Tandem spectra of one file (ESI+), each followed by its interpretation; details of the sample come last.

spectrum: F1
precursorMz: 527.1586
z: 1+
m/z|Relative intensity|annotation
527.1583|768|precursor
365.1052|1000|C12H22NaO11+
220.7805|50|
203.0527|120|C6H12NaO6+
128.9336|26|
Likely formula C18H32O16 ([M+Na]+, ion C18H32NaO16+). Class: Organooxygen compounds. Retention time: 63 s.
Candidates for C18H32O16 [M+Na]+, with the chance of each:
Melezitose, OCC1OC(OC2C(O)C(CO)OC2(CO)OC2OC(CO)C(O)C(O)C2O)C(O)C(O)C1O, p=0.32
other, p=0.68

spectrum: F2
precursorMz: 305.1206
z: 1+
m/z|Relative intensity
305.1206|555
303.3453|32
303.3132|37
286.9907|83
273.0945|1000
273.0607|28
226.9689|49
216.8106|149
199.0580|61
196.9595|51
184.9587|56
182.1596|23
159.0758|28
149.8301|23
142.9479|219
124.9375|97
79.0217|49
Losses from the precursor: CH4O to 273.0945. Ranked ion formulas (unconfirmed): C17H21O3S+ (31% of fragment height). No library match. Retention time: 64 s.

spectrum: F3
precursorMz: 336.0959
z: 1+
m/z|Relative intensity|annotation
274.8314|36|
265.0369|44|
224.2092|37|
224.1870|48|
209.0113|123|C6H9O6S+
191.0010|440|C6H7O5S+
158.0863|39|
127.0392|225|C6H7O3+
125.9071|33|
124.0394|116|
110.0367|69|
109.0285|228|C6H5O2+
99.0442|109|C5H7O2+
97.0290|75|C5H5O2+
93.0551|1000|C3H9O3+
85.0289|120|C4H5O2+
81.0341|64|C5H5O+
75.0447|442|C3H7O2+
57.0342|434|C3H5O+
Tentatively O=S(=O)(O)CC1OC(OCC(O)CO)C(O)C(O)C1O or a related isomer (C9H18O10S, [M+NH4]+). Retention time: 65 s.
Candidates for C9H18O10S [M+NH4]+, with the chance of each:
O=S(=O)(O)CC1OC(OCC(O)CO)C(O)C(O)C1O, p=0.67
O=S(=O)(O)CC1OC(OC(CO)CO)C(O)C(O)C1O, p=0.09
other, p=0.24

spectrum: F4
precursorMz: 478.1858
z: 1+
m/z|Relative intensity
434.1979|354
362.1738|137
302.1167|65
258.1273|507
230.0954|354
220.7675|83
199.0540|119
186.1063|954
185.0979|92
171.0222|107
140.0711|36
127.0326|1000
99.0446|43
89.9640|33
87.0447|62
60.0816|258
Losses from the precursor: CO2 to 434.1979. Fragments with one fitting formula: 87.0447 C4H7O2+. No confident formula. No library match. Retention time: 69 s.

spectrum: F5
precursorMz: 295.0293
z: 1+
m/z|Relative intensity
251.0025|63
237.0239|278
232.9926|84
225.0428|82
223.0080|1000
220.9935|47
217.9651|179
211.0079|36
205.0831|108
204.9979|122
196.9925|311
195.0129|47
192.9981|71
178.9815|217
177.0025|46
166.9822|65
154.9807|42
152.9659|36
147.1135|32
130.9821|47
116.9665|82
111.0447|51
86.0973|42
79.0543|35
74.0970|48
Reads as metal adduct ion. Retention time: 73 s.

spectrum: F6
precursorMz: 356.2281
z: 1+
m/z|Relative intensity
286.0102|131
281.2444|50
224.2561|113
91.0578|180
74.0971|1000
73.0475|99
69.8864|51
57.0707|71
Fragments with one fitting formula: 74.0971 C4H12N+. Ranked ion formulas (unconfirmed): C15H34NO8+ (32% of fragment height). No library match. Retention time: 95 s.

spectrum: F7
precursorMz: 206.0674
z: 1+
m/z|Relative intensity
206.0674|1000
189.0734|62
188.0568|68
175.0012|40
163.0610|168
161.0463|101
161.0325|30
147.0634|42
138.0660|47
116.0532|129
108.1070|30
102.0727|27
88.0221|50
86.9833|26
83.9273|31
Ion formula probably C8H8N5O2+. This spectrum alone may not be enough to confirm it. Retention time: 125 s.

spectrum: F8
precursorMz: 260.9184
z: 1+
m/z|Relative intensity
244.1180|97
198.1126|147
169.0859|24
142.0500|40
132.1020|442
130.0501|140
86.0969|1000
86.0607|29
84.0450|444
No confident formula. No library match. Retention time: 143 s.

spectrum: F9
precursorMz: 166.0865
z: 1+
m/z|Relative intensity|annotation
166.0873|35|precursor
142.9797|23|
142.9672|26|
139.9819|54|
132.9614|37|
131.0493|22|
120.0811|1000|C8H10N+
118.0866|109|
116.9664|38|
107.0494|34|
103.0546|27|
[M+H]+ of C9H11NO2; best candidate, uncertain: Phenylalanine, NC(Cc1ccccc1)C(=O)O. Retention time: 193 s.
Candidates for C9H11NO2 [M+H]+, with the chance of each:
Phenylalanine, NC(Cc1ccccc1)C(=O)O, p=0.68
other, p=0.32

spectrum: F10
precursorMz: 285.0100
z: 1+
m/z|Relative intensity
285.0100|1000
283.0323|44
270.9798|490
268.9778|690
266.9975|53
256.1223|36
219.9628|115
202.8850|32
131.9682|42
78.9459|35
Reads as inorganic or metal-containing ion. Retention time: 209 s.

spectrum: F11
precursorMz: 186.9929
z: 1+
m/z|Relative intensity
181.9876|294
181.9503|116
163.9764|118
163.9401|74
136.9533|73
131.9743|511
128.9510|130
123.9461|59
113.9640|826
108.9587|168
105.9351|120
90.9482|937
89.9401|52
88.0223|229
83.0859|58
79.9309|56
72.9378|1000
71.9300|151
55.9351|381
Reads as inorganic or metal-containing ion. Retention time: 455 s.

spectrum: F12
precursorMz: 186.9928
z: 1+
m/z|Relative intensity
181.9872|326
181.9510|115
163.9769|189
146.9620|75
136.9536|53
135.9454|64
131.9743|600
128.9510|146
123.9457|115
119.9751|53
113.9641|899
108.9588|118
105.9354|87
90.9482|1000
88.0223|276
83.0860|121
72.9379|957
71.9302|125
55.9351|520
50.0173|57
Reads as inorganic or metal-containing ion. Retention time: 550 s.

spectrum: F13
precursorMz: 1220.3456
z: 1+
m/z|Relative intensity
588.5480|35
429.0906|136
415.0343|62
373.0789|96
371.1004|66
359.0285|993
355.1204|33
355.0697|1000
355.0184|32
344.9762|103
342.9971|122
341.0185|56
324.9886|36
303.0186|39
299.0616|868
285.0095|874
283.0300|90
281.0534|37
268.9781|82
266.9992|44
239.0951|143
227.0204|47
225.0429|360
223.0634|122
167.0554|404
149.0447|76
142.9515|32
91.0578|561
Reads as siloxane background ion. Retention time: 757 s.

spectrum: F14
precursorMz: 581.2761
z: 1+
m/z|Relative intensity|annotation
581.2759|1000|precursor
563.2659|423|C34H35N4O4+
553.2798|144|
552.2732|91|C33H36N4O4+•
537.2874|357|C33H37N4O3+
535.2712|294|C33H35N4O3+
523.2376|42|C33H33NO5+•
509.2924|303|C32H37N4O2+
507.2755|69|C32H35N4O2+
503.2437|92|C29H33N3O5+•
479.2476|57|C32H33NO3+•
477.2711|37|
476.2202|157|C27H30N3O5+
465.2283|116|C29H29N4O2+
450.2387|47|C26H32N3O4+
435.2205|103|
422.2435|32|C25H32N3O3+
421.2426|42|
420.2315|49|
407.2268|34|
303.3398|51|
247.7949|29|
217.9825|34|
217.2196|59|
217.1940|95|
161.1939|32|
154.8583|29|
85.9331|28|
Ion formula probably C34H37N4O5+. Retention time: 779 s.
Candidates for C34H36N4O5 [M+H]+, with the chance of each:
C=Cc1c(C)c2cc3nc(cc4nc(cc5[nH]c(cc1[nH]2)c(C)c5C(C)O)C(C)=C4CCC(=O)O)C(CCC(=O)O)=C3C, p=0.08
C=Cc1c(C)c2cc3[nH]c(cc4nc(cc5nc(cc1[nH]2)C(C)=C5CCC(=O)O)C(CCC(=O)O)=C4C)c(C)c3C(C)O, p=0.07
C=Cc1c2[nH]c(c1C)C=c1[nH]c(c(C)c1C=C)=Cc1[nH]c(c(CCC(=O)O)c1C)C=C1NC(=C2)C(C)(O)C12CCC(=O)O2, p=0.04
other, p=0.81

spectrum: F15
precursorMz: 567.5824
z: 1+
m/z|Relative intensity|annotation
330.3662|53|
287.7343|43|
284.3284|84|
284.2947|1000|C18H38NO+
284.2655|26|
284.2593|46|C17H34NO2+
207.1174|51|
199.1492|40|
197.1311|45|
185.1325|79|
183.9122|41|
183.1176|62|
173.1313|51|
171.1179|45|
157.1009|69|
145.1019|52|C11H13+
135.1166|58|C10H15+
133.1021|91|C10H13+
121.1020|100|C9H13+
119.0858|122|C9H11+
107.0858|104|C8H11+
105.0704|65|C8H9+
95.0862|105|C7H11+
93.0705|125|C7H9+
83.0860|83|C6H11+
81.0704|89|C6H9+
69.0704|102|C5H9+
57.0707|66|C4H9+
Ion formula probably C36H75N2O2+. Retention time: 784 s.

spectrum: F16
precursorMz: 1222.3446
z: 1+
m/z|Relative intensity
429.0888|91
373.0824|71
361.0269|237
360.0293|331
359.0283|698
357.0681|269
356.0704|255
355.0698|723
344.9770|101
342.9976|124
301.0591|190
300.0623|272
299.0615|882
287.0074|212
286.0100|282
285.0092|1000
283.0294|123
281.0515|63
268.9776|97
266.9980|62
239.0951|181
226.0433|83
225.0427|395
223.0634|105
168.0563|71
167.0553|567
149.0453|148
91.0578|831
Reads as siloxane background ion. Retention time: 788 s.

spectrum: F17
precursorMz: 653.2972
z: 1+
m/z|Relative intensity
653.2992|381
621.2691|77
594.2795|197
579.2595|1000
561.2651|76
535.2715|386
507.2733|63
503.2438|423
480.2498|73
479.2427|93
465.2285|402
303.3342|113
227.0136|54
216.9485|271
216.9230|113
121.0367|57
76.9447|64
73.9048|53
Likely formula C37H40N4O7 ([M+H]+, ion C37H41N4O7+). Retention time: 824 s.

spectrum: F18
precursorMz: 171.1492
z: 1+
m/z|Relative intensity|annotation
171.1492|829|precursor
89.0715|1000|C3H9N2O+
83.0861|250|C6H11+
72.0450|850|C3H6NO+
69.0706|34|
55.0549|109|C4H7+
Likely formula C9H18N2O ([M+H]+, ion C9H19N2O+). Retention time: 842 s.
Candidates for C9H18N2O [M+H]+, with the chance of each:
3-Cyclohexyl-1,1-dimethylurea, CN(C)C(=O)NC1CCCCC1, p=0.28
other, p=0.72

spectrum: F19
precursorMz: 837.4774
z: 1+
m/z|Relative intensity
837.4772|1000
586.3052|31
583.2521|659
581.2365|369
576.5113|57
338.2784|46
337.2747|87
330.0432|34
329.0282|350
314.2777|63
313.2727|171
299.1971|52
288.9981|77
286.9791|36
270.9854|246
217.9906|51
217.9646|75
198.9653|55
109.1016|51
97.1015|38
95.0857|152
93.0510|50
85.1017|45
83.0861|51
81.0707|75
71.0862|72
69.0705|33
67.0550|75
Fragments with one fitting formula: 109.1016 C8H13+, 97.1015 C7H13+, 95.0857 C7H11+, 85.1017 C6H13+, 83.0861 C6H11+, 71.0862 C5H11+. No confident formula. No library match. Retention time: 908 s.

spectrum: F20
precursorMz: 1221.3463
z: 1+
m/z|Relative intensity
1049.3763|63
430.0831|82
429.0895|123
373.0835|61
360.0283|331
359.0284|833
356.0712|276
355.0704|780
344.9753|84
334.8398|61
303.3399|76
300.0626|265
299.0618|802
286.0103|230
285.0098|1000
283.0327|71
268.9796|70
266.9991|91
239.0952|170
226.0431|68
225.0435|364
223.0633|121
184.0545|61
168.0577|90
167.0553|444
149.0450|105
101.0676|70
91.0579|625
Reads as siloxane background ion. Retention time: 913 s.

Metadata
Species: Fischerella muscicola PCC 7414
Instrument: Q Exactive HF
Study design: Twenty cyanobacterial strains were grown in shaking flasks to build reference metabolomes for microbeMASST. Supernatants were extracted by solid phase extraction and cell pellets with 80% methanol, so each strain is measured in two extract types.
Extract: 80% methanol
Material: cell pellet
Setting: shaking flask culture
Title: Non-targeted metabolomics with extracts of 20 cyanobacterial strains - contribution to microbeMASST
